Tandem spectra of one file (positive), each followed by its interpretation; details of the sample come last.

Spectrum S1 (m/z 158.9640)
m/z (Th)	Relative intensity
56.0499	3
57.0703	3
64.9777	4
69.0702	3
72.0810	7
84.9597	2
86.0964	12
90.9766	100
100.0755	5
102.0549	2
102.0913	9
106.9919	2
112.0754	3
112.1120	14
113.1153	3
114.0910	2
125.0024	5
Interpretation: No confident formula. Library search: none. Retention 456 s.

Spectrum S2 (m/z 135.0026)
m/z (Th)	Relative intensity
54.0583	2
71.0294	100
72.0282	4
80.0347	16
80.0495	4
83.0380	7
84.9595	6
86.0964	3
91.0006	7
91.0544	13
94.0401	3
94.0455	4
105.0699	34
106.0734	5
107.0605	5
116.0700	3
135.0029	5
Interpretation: No confident formula. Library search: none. Retention 456 s.

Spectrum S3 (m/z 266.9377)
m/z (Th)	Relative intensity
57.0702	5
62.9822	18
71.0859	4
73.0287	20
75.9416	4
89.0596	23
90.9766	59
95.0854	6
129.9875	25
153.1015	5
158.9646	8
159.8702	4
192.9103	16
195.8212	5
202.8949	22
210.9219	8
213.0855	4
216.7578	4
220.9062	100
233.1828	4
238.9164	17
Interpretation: Likely inorganic or metal-containing ion. Retention 457 s.

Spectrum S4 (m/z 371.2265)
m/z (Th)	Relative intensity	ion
73.0286	17	C3H5O2+
87.0439	5	C4H7O2+
89.0597	100	C4H9O2+ from *CCOCCO
90.9766	8
94.0286	3
95.0858	3
99.0657	3
129.0544	4	C6H9O3+
133.0860	62	C6H13O3+ from *CCOCCOCCO
156.0074	3
177.1124	7	C8H17O4+ from *CCOCCOCCOCCO
209.2372	4
215.2730	3
284.9511	4
327.2009	6	C14H31O8+ (loss of C2H4O)
Interpretation: Likely Octaethylene glycol, OCCOCCOCCOCCOCCOCCOCCOCCO (C16H34O9, [M+H]+). Retention 457 s.
Structure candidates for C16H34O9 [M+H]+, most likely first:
- Octaethylene glycol, OCCOCCOCCOCCOCCOCCOCCOCCO: 0.89
- other: 0.11

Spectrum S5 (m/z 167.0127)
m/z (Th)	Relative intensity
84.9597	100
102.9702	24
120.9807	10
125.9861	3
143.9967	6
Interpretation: Likely inorganic or metal-containing ion. Retention 458 s.

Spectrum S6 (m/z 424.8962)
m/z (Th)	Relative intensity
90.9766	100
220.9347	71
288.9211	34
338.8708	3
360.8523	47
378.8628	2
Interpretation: Likely inorganic or metal-containing ion. Retention 458 s.

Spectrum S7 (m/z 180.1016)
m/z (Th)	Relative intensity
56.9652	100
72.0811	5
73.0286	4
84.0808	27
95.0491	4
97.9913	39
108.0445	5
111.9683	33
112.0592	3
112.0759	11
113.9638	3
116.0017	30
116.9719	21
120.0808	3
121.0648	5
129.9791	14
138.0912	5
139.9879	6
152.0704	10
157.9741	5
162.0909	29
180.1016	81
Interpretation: Ion C10H14NO2+, likely [M+H]+ of C10H13NO2; structure open. Much of the strong signal is not assigned to this ion. Retention 459 s.

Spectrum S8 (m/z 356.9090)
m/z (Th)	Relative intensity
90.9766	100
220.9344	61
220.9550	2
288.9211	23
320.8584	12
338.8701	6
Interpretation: Likely inorganic or metal-containing ion. Retention 460 s.

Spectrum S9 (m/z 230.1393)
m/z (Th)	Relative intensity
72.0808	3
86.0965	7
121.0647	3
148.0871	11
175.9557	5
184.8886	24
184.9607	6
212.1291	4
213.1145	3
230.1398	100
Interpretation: Tentative composition C11H20NO4+. This scan alone may not settle the call. Retention 460 s.

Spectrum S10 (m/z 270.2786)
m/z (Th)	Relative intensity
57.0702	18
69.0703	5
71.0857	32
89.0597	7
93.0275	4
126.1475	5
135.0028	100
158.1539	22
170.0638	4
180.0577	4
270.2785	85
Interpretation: Ion C17H36NO+, likely [M+H]+ of C17H35NO; structure open. Retention 461 s.

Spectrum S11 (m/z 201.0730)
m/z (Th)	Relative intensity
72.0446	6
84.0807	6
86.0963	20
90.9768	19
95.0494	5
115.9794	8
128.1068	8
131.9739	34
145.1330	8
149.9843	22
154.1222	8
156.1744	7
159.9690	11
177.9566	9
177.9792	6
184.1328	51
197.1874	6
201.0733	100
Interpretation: By mass alone: 72.0446 C3H6NO+. No confident formula. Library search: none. Retention 462 s.

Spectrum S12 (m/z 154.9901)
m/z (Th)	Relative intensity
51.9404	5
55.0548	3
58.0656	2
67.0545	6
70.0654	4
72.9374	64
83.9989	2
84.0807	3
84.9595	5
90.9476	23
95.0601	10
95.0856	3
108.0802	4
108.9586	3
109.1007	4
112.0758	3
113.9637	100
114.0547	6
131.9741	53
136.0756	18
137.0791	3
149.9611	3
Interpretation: Likely inorganic or metal-containing ion. Retention 464 s.

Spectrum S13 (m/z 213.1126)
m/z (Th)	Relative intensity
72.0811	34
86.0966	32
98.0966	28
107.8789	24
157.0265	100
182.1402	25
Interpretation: By mass alone: 72.0811 C4H10N+. No confident formula. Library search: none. Retention 465 s.

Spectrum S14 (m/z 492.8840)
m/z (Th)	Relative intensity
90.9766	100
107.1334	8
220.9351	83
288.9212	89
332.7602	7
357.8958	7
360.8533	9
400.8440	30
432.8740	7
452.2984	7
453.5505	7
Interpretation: Likely inorganic or metal-containing ion. Retention 468 s.

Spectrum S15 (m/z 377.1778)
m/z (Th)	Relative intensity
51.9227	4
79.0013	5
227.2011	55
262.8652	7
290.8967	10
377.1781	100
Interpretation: Tentative composition C15H30NaO9+. Another ion of the same compound would help confirm this. Retention 469 s.

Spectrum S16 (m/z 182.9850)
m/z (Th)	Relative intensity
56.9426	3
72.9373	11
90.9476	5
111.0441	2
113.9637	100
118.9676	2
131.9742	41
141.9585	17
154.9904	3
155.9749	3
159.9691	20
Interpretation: Likely inorganic or metal-containing ion. Retention 469 s.

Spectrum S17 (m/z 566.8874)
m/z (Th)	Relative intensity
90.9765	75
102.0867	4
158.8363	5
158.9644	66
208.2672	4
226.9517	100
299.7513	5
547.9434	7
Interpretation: Likely inorganic or metal-containing ion. Retention 470 s.

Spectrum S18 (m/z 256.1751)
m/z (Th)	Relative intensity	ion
57.0704	3
68.0223	3
69.0702	4	C5H9+
78.8755	3
84.9594	7
89.0597	100	C4H9O2+
133.0857	56	C6H13O3+
158.9277	5
159.9011	4
176.9397	6
177.1129	8	C8H17O4+ (loss of C2H9NO2)
204.9331	5
232.9281	23
239.1490	58	C10H23O6+ (loss of NH3)
250.9380	8
Interpretation: Tentatively pentaethylene glycol, OCCOCCOCCOCCOCCO (C10H22O6, [M+NH4]+). Retention 471 s.
Structure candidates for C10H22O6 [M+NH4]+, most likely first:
- pentaethylene glycol, OCCOCCOCCOCCOCCO: 0.65
- other: 0.35

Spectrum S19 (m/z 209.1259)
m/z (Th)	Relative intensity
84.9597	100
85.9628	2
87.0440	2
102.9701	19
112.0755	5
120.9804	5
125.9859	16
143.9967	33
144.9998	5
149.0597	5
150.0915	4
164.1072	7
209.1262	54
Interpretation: Composition C9H18N2NaO2+; not identified further. Another ion of the same compound would help confirm this. Much of the strong signal is not assigned to this ion. Retention 472 s.

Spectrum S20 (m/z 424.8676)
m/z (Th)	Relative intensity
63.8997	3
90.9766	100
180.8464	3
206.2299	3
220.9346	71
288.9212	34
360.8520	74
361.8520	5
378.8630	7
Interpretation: Likely inorganic or metal-containing ion. Retention 474 s.

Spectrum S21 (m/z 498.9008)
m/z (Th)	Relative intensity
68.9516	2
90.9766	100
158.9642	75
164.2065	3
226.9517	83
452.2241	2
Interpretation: Likely salt cluster ion: C7H3O10F6Na6+. Retention 476 s.

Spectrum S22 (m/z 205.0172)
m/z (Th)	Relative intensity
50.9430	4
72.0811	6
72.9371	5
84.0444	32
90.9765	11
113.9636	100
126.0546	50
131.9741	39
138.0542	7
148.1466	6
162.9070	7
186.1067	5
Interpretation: Likely inorganic or metal-containing ion. This scan alone may not settle the call. Retention 476 s.

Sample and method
Instrument: Q Exactive
Study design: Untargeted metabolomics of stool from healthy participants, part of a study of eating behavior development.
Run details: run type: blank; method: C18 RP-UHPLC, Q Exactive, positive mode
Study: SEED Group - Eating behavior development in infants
